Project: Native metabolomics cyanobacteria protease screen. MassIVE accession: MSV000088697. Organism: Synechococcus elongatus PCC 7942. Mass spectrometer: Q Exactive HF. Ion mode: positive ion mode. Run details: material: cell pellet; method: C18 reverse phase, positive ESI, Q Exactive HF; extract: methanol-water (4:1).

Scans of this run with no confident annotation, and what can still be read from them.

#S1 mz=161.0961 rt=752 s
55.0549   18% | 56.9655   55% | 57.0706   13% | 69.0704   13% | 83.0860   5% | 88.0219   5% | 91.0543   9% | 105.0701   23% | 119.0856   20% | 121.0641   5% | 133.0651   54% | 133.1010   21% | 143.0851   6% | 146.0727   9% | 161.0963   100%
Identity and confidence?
The ion is C11H13O+.
Peaks:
- 55.0549 C4H7+
- 57.0706 C4H9+
- 69.0704 C5H9+
- 91.0543 C7H7+
- 105.0701 C8H9+
- 119.0856 C9H11+
- 121.0641 C8H9O+
- 133.0651 C9H9O+
- 133.1010 C10H13+
- 143.0851 C11H11+
- 146.0727 C10H10O+•
- 161.0963 C11H13O+ precursor

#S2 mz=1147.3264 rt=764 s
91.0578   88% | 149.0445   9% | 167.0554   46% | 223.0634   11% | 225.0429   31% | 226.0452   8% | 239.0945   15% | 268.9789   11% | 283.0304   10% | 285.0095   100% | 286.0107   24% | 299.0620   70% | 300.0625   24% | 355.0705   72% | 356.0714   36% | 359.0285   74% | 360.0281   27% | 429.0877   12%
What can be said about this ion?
Reads as siloxane background ion.

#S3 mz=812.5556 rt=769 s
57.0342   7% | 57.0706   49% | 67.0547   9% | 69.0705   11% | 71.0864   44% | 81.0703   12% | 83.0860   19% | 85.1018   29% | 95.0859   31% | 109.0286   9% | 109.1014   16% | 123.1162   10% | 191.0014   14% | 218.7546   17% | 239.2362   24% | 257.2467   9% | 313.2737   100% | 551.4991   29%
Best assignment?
Likely the lipid SQDG 32:0 (C41H78O12S, [M+NH4]+).
Peaks:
- 57.0342 C3H5O+
- 57.0706 C4H9+
- 67.0547 C5H7+
- 69.0705 C5H9+
- 71.0864 C5H11+
- 81.0703 C6H9+
- 83.0860 C6H11+
- 85.1018 C6H13+
- 95.0859 C7H11+
- 109.0286 C6H5O2+
- 109.1014 C8H13+
- 123.1162 C9H15+
- 191.0014 C6H7O5S+
- 313.2737 C19H37O3+

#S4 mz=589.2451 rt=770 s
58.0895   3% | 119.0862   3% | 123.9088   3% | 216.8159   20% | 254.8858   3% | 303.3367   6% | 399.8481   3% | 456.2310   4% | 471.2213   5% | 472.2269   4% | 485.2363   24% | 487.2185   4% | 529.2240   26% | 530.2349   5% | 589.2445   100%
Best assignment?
Mass differences fit C2H4O2 to 529.2240. By mass alone: 119.0862 C9H11+.

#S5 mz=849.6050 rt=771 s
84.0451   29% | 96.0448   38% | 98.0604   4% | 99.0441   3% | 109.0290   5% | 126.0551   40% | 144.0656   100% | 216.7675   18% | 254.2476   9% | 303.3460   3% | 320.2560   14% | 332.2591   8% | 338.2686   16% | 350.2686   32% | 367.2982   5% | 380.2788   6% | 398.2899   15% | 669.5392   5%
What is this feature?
By mass alone: 144.0656 C6H10NO3+, 126.0551 C6H8NO2+, 109.0290 C6H5O2+, 96.0448 C5H6NO+.

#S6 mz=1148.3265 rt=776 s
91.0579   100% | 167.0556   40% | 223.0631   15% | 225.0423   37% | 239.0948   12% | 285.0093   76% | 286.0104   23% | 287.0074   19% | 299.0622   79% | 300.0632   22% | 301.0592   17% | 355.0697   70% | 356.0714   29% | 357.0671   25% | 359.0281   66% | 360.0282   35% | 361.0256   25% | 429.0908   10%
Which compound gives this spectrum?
Reads as siloxane background ion.

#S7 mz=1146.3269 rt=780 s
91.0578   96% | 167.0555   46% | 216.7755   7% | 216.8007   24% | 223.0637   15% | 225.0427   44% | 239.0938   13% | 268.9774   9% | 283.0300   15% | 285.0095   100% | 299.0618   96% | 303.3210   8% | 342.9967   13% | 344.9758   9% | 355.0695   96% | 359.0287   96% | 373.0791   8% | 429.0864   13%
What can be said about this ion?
Reads as siloxane background ion.

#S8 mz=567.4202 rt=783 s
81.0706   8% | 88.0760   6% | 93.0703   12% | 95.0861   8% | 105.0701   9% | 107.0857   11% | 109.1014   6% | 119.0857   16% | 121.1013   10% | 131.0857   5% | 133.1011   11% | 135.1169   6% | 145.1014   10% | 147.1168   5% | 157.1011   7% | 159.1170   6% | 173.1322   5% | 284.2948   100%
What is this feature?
Tentative composition C40H55O2+. Some main peaks are unassigned, so the spectrum may be mixed.

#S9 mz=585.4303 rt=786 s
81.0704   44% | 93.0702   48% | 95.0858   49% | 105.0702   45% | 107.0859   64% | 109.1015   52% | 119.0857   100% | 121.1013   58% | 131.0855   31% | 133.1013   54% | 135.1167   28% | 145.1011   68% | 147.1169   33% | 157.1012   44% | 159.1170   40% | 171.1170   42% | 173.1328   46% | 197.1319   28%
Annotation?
Likely Antheraxanthin, CC(C=CC=C(C)C=CC1=C(C)CC(O)CC1(C)C)=CC=CC=C(C)C=CC=C(C)C=CC12OC1(C)CC(O)CC2(C)C or a close isomer (C40H56O3, [M+H]+). Class: Prenol lipids.
Structure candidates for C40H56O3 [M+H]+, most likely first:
- 0.26 Antheraxanthin, CC(C=CC=C(C)C=CC1=C(C)CC(O)CC1(C)C)=CC=CC=C(C)C=CC=C(C)C=CC12OC1(C)CC(O)CC2(C)C
- 0.14 Flavoxanthin, CC(C=CC=C(C)C=CC1C(C)=CC(O)CC1(C)C)=CC=CC=C(C)C=CC=C(C)C1C=C2C(C)(C)CC(O)CC2(C)O1
- 0.07 CC(C=CC=C(C)C=CC1C(C)=CC(O)CC1(C)C)=CC=CC=C(C)C=CC=C(C)C=CC1(O)C(C)=CC(O)CC1(C)C
- 0.53 none of these
Peaks:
- 81.0704 C6H9+
- 93.0702 C7H9+
- 95.0858 C7H11+
- 105.0702 C8H9+
- 107.0859 C8H11+
- 109.1015 C8H13+
- 119.0857 C9H11+
- 121.1013 C9H13+
- 131.0855 C10H11+
- 133.1013 C10H13+
- 135.1167 C10H15+
- 145.1011 C11H13+
- 147.1169 C11H15+
- 157.1012 C12H13+
- 159.1170 C12H15+
- 171.1170 C13H15+
- 173.1328 C13H17+
- 197.1319 C15H17+

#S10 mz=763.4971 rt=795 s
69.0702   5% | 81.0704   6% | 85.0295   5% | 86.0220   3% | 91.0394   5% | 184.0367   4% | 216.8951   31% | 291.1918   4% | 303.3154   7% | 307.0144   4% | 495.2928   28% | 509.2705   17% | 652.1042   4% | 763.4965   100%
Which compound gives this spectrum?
By mass alone: 91.0394 C3H7O3+, 81.0704 C6H9+, 69.0702 C5H9+.

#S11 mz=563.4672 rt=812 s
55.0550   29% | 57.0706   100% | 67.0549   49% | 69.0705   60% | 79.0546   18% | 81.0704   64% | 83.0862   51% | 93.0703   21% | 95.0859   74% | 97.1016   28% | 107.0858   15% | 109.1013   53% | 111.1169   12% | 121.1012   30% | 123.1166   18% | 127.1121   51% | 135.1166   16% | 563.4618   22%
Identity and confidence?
Tentative composition C35H63O5+.
Peaks:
- 55.0550 C4H7+
- 57.0706 C4H9+
- 67.0549 C5H7+
- 69.0705 C5H9+
- 79.0546 C6H7+
- 81.0704 C6H9+
- 83.0862 C6H11+
- 93.0703 C7H9+
- 95.0859 C7H11+
- 97.1016 C7H13+
- 107.0858 C8H11+
- 109.1013 C8H13+
- 111.1169 C8H15+
- 121.1012 C9H13+
- 123.1166 C9H15+
- 127.1121 C8H15O+
- 135.1166 C10H15+
- 563.4618 C35H63O5+ precursor

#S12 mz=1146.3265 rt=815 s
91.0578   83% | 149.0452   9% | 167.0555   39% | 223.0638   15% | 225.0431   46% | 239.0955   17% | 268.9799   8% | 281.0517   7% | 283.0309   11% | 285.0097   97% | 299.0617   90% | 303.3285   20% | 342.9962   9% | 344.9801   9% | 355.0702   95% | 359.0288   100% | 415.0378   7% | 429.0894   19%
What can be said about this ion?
Reads as siloxane background ion.

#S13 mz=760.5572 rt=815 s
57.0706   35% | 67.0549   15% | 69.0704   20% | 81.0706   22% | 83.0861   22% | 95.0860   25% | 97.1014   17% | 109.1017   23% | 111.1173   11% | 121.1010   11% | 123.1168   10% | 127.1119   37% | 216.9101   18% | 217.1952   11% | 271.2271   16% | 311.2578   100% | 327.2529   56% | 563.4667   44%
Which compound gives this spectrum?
By mass alone: 127.1119 C8H15O+, 123.1168 C9H15+, 121.1010 C9H13+, 111.1173 C8H15+, 109.1017 C8H13+, 97.1014 C7H13+, 95.0860 C7H11+, 83.0861 C6H11+, 69.0704 C5H9+.

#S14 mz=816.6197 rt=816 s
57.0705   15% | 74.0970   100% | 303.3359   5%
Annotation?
By mass alone: 74.0970 C4H12N+, 57.0705 C4H9+.

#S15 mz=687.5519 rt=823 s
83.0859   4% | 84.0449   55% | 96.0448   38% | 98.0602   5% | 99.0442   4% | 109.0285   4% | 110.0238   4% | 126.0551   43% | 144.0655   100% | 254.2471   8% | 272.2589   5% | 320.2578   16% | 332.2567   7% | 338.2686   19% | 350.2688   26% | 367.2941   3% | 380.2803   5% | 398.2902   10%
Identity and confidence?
Ion C38H75N2O8+, likely [M+H]+ of C38H74N2O8; structure open.
Structure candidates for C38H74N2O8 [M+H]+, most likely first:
- 0.06 CC(C)CCCCCCCCCCC(O)CC(=O)NC1C(O)OC(CO)C(O)C1NC(=O)CC(O)CCCCCCCCCCC(C)C (in silico)
- 0.05 CCCCCCCCCCCCCC(O)CC(=O)NC1C(O)OC(CO)C(O)C1NC(=O)CC(O)CCCCCCCCCCCCC (in silico)
- 0.89 none of these
Peaks:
- 83.0859 C6H11+
- 84.0449 C4H6NO+
- 96.0448 C5H6NO+
- 98.0602 C5H8NO+
- 126.0551 C6H8NO2+
- 144.0655 C6H10NO3+
- 272.2589 C16H34NO2+
- 338.2686 C20H36NO3+
- 350.2688 C21H36NO3+
- 398.2902 C22H40NO5+

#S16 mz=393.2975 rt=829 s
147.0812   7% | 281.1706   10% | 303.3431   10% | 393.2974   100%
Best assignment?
Tentative composition C22H42NaO4+.

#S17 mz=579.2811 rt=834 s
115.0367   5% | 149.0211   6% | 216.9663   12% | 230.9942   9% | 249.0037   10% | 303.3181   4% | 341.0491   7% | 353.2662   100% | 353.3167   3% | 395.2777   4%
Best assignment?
Likely the lipid SQMG 16:0 (C25H48O11S, [M+Na]+).
Peaks:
- 115.0367 C3H8NaO3+
- 216.9663 C3H5O9S+
- 230.9942 C6H8NaO6S+
- 353.2662 C19H38NaO4+

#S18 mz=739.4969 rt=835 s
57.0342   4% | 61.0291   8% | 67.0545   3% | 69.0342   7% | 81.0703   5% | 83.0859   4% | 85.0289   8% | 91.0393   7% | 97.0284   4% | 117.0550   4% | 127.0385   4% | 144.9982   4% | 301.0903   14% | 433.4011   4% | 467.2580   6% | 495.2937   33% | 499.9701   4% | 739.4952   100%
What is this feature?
By mass alone: 117.0550 C5H9O3+, 97.0284 C5H5O2+, 91.0393 C3H7O3+, 85.0289 C4H5O2+, 83.0859 C6H11+, 81.0703 C6H9+, 69.0342 C4H5O+, 67.0545 C5H7+.

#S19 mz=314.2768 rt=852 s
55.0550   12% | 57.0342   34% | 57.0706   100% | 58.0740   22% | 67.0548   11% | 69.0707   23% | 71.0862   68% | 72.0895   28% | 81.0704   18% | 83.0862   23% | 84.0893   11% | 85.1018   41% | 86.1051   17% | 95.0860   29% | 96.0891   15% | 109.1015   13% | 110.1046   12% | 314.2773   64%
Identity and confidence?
Likely the lipid MG 16:0 (C19H38O4, [M+H-H2O]+). What was isolated is the M+1 isotope of that ion.

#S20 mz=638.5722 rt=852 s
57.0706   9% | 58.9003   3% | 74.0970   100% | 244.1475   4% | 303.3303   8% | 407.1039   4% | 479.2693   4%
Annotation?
Tentative composition C39H76NO5+.
Peaks:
- 57.0706 C4H9+
- 74.0970 C4H12N+

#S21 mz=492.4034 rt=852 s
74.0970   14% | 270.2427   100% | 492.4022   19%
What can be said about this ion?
Ion C28H55NNaO4+, likely [M+Na]+ of C28H55NO4; structure open. Another ion of the same compound would help confirm this.
Peaks:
- 74.0970 C4H12N+
- 270.2427 C16H32NO2+
- 492.4022 C28H55NNaO4+ precursor

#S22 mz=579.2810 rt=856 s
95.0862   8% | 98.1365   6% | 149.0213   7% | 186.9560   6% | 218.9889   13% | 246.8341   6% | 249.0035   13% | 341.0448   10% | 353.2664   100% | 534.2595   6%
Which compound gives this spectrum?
A weak lead: SQMG 16:0, C25H48O11S, [M+Na]+.
Peaks:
- 95.0862 C7H11+
- 353.2664 C19H38NaO4+

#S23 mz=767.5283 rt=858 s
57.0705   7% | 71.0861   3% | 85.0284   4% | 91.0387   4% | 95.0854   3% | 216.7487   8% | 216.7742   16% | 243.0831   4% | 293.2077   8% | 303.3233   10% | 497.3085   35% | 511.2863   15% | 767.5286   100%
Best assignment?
By mass alone: 95.0854 C7H11+, 91.0387 C3H7O3+, 85.0284 C4H5O2+, 71.0861 C5H11+, 57.0705 C4H9+.

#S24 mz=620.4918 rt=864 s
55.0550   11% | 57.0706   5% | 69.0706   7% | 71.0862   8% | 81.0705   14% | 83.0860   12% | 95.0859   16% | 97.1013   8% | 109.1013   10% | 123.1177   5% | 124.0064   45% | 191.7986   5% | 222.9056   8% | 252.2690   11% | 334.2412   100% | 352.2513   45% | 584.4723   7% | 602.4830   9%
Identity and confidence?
[M+H]+ of C34H69NO6S; a weak lead is Sulfobacin A, CC(C)CCCCCCCCCCCC(O)CC(=O)NC(CS(=O)(=O)O)C(O)CCCCCCCCCCCC(C)C or something close to it.
Structure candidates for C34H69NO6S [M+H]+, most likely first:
- 0.53 Sulfobacin A, CC(C)CCCCCCCCCCCC(O)CC(=O)NC(CS(=O)(=O)O)C(O)CCCCCCCCCCCC(C)C
- 0.09 CCCCCCCCCCCCCCCC(O)C(=O)NC(CS(=O)(=O)O)C(O)CCCCCCCCCCCCCC
- 0.38 none of these
Peaks:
- 55.0550 C4H7+
- 57.0706 C4H9+
- 69.0706 C5H9+
- 71.0862 C5H11+
- 81.0705 C6H9+
- 83.0860 C6H11+
- 95.0859 C7H11+
- 97.1013 C7H13+
- 109.1013 C8H13+
- 123.1177 C9H15+
- 124.0064 C2H6NO3S+
- 252.2690 C17H34N+
- 334.2412 C17H36NO3S+
- 352.2513 C17H38NO4S+
- 584.4723 C34H66NO4S+
- 602.4830 C34H68NO5S+

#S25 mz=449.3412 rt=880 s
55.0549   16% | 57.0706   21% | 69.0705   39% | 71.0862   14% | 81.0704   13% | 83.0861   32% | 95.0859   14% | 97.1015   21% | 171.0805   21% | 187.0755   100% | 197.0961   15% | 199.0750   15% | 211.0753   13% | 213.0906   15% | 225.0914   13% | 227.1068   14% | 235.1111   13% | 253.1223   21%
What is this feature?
Tentative composition C31H45O2+. Class: Prenol lipids.
Structure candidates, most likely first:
- 0.30 CC(=CCC1=C(C)C(=O)c2ccccc2C1=O)CCC=C(C)CCCC(C)CCCC(C)C as [M+H]+
- 0.04 CC1=C(C=CC(C)(O)CCCC(C)CCCC(C)CCCC(C)C)C(=O)c2ccccc2C1=O as [M+H-H2O]+
- 0.66 none of these
Peaks:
- 55.0549 C4H7+
- 57.0706 C4H9+
- 69.0705 C5H9+
- 71.0862 C5H11+
- 81.0704 C6H9+
- 83.0861 C6H11+
- 95.0859 C7H11+
- 97.1015 C7H13+
- 171.0805 C12H11O+
- 187.0755 C12H11O2+
- 197.0961 C14H13O+
- 199.0750 C13H11O2+
- 211.0753 C14H11O2+
- 213.0906 C14H13O2+
- 225.0914 C15H13O2+
- 227.1068 C15H15O2+
- 253.1223 C17H17O2+
